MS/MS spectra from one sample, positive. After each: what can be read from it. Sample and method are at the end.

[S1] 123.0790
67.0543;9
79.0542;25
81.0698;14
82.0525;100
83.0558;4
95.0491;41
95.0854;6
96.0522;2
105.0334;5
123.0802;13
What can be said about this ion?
Composition C8H11O+; not identified further. Eluted at 0.0 min.

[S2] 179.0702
55.0181;14 = C3H3O+
73.0284;29 = C3H5O2+
81.0699;7 = C6H9+
91.0540;9 = C7H7+
95.0492;7 = C6H7O+
95.0603;18
95.0855;10 = C7H11+
105.0334;74 = C7H5O+
105.0698;10 = C8H9+
109.0648;6 = C7H9O+
109.1013;9
119.0490;29 = C8H7O+
119.0852;6
123.0439;5 = C7H7O2+
123.1167;5
133.0648;12 = C9H9O+
133.1010;10
137.0600;11 = C8H9O2+
137.0821;100
147.0438;56 = C9H7O2+
148.0475;4
151.0385;5 = C8H7O3+
151.0753;10 = C9H11O2+
155.9744;6
161.0594;22 = C10H9O2+
161.0957;8
161.1321;6
179.0692;35 = C10H11O3+ (precursor)
What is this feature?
Composition C10H11O3+; not identified further. Estimated probability 1.00. Eluted at 0.1 min.

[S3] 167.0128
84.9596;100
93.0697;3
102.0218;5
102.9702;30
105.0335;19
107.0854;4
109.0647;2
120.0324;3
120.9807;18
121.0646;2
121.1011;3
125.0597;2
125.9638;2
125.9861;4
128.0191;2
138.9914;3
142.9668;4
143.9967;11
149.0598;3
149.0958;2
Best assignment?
Reads as inorganic or metal-containing ion. A better scan would help confirm this. Estimated probability 0.78. Eluted at 0.2 min.

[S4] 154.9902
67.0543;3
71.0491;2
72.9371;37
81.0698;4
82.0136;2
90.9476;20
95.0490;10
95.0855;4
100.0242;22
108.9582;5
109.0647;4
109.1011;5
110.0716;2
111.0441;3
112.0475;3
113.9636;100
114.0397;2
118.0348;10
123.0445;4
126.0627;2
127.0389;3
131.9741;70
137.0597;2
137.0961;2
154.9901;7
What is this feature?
Reads as inorganic or metal-containing ion. Estimated probability 0.80. Eluted at 0.3 min.

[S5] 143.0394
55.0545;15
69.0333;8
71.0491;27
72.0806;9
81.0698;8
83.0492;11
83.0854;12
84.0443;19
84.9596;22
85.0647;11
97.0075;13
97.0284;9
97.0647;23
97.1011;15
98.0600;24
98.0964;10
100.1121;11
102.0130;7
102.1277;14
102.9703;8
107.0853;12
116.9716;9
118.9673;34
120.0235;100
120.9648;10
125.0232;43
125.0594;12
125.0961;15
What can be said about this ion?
Small ions: 98.0600 C5H8NO+, 97.0647 C6H9O+, 84.0443 C4H6NO+, 83.0492 C5H7O+, 81.0698 C6H9+, 71.0491 C4H7O+, 69.0333 C4H5O+. Eluted at 0.3 min.

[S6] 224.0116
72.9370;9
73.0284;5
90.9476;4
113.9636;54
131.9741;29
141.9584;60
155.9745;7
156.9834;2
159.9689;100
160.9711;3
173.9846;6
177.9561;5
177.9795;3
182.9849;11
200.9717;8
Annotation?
Reads as inorganic or metal-containing ion. Estimated probability 0.80. Eluted at 0.3 min.

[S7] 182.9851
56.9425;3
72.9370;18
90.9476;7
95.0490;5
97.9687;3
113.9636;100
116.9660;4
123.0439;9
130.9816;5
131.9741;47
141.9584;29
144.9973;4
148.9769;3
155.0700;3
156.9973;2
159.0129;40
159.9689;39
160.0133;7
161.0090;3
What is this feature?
Reads as iron adduct ion (FeC5H7N2O2+). Estimated probability 0.93. Eluted at 0.3 min.

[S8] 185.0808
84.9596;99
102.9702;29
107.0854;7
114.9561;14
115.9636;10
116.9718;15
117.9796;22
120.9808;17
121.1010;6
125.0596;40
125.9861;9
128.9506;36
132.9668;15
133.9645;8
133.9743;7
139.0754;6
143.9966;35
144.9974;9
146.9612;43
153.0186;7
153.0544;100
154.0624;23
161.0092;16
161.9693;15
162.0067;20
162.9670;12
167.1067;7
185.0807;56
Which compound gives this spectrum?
Composition C9H13O4+; not identified further. A better scan would help confirm this. Much of the strong signal is not assigned to this ion. Eluted at 0.4 min.

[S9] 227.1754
69.0700;7 = C5H9+
71.0492;8 = C4H7O+
81.0699;8 = C6H9+
83.0855;7 = C6H11+
90.9766;16
93.0698;6 = C7H9+
95.0855;10 = C7H11+
99.0440;6 = C5H7O2+
100.1120;100 = C6H14N+
109.1011;15 = C8H13+
113.9635;6
116.9513;6
119.9750;7
121.1010;7 = C9H13+
123.0803;7 = C8H11O+
134.9627;5
155.0698;6
162.9668;14
163.9644;25
167.0699;8
167.1070;6 = C10H15O2+
190.9967;10
205.0132;18
209.0812;6
209.1668;28
212.9636;8
214.0123;13
227.1757;67 = C12H23N2O2+ (precursor)
Identity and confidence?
Tentative composition C12H23N2O2+. Estimated probability 0.83. Eluted at 0.4 min.

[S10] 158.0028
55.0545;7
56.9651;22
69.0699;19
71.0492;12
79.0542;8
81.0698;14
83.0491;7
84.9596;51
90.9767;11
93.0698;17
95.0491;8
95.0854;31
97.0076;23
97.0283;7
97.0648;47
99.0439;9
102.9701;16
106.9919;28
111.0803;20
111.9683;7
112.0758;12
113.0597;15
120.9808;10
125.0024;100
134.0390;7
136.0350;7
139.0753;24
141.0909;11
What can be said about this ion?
Small ions: 97.0283 C5H5O2+. Eluted at 0.4 min.

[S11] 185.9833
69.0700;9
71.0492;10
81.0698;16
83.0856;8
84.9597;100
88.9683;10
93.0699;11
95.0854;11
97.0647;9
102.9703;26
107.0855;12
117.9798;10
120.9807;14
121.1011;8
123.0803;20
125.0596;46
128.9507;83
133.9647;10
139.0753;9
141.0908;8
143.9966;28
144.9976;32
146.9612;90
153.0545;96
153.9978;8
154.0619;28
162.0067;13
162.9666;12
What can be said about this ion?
Reads as inorganic or metal-containing ion. A better scan would help confirm this. Estimated probability 0.78. Eluted at 0.4 min.

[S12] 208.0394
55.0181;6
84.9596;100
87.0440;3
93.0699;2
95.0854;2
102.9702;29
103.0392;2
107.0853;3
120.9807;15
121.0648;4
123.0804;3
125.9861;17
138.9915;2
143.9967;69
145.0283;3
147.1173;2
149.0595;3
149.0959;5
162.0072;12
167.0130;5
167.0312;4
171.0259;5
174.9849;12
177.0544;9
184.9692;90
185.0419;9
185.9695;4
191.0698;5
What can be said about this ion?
Reads as calcium adduct ion (CaC7H10N3O2+). A better scan would help confirm this. Estimated probability 0.79. Eluted at 0.5 min.

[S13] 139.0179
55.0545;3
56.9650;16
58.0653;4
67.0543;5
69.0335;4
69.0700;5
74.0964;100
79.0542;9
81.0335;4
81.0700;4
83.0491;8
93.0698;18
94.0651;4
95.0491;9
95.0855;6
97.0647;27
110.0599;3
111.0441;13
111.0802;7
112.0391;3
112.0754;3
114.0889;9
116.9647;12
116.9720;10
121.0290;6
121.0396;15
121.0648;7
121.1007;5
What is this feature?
Unknown. Eluted at 0.5 min.

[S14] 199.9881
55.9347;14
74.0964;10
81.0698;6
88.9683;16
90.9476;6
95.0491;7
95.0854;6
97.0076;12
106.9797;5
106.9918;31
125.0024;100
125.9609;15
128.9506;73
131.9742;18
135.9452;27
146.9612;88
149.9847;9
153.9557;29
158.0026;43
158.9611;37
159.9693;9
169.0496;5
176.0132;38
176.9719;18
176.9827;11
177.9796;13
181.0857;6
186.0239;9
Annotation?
Reads as iron adduct ion (FeC5H8N2O3+). Estimated probability 0.95. Eluted at 0.5 min.

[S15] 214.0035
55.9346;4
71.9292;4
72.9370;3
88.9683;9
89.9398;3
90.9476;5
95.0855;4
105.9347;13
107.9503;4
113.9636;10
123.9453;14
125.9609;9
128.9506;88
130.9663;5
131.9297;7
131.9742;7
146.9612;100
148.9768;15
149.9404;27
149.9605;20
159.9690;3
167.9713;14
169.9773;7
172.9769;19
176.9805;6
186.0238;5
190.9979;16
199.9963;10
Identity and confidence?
Reads as inorganic or metal-containing ion. Estimated probability 0.80. Eluted at 0.5 min.

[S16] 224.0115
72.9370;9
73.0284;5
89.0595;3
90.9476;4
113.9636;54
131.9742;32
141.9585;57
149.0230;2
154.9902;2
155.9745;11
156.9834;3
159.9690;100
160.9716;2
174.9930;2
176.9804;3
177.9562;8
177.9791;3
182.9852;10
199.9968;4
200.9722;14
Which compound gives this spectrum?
Reads as inorganic or metal-containing ion. Estimated probability 0.80. Eluted at 0.5 min.

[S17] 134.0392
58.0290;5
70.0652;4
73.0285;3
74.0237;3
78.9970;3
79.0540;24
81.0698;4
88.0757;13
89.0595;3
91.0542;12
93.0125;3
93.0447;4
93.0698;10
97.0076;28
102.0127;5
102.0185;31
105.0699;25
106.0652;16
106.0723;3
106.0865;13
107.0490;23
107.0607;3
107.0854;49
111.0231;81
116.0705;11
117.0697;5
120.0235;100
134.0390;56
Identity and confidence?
No annotation. Eluted at 0.5 min.

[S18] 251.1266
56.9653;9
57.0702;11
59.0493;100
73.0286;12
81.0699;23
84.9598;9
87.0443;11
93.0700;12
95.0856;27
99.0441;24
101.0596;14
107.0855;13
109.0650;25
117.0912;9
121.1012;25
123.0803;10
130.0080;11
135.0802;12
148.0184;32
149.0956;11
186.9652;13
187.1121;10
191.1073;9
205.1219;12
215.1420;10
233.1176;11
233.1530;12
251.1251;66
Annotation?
Precursor loses CH2O2 to 205.1219. Small ions: 149.0956 C10H13O+, 135.0802 C9H11O+, 123.0803 C8H11O+, 121.1012 C9H13+, 117.0912 C6H13O2+, 109.0650 C7H9O+, 107.0855 C8H11+, 101.0596 C5H9O2+, 99.0441 C5H7O2+, 95.0856 C7H11+, 93.0700 C7H9+, 87.0443 C4H7O2+, 81.0699 C6H9+, 73.0286 C3H5O2+, 59.0493 C3H7O+, 57.0702 C4H9+. Eluted at 0.5 min.

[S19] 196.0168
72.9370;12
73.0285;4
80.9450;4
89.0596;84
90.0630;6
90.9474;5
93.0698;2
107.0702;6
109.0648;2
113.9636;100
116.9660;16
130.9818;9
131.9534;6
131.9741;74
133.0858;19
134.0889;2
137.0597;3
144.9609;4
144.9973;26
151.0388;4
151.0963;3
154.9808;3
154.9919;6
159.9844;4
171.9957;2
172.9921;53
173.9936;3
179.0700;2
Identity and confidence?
Reads as metal adduct ion. Estimated probability 0.68. Eluted at 0.5 min.

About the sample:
Instrument: Q Exactive
Run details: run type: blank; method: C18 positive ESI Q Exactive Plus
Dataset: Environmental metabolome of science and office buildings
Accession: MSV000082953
